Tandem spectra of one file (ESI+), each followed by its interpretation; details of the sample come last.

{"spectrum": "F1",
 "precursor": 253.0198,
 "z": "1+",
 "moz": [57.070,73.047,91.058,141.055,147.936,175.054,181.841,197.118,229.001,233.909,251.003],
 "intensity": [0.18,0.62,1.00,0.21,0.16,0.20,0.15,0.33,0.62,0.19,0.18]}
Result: Reads as siloxane background ion. This scan alone may not settle the call. (p = 0.93). Observed at 857 s.

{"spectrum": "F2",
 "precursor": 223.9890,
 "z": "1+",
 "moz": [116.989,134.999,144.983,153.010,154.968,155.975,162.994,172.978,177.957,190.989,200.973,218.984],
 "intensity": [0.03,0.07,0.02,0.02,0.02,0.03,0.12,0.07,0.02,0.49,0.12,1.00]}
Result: Reads as metal adduct ion. (p = 0.58). Observed at 863 s.

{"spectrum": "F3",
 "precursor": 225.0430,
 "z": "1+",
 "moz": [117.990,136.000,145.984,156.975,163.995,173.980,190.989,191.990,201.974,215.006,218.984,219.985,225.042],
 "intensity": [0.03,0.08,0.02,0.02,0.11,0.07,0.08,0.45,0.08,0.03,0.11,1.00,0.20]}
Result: Reads as inorganic or metal-containing ion. (p = 0.80). Observed at 862 s.

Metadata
Source given for the study: environmental samples
Mass spectrometer: Q Exactive HF
Preparation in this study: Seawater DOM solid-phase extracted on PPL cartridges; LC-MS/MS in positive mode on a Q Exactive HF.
Method: LC-MS/MS positive mode, Q Exactive HF
Setting: ocean cast 12
Material: seawater dissolved organic matter
Extract: PPL solid-phase extraction
Project: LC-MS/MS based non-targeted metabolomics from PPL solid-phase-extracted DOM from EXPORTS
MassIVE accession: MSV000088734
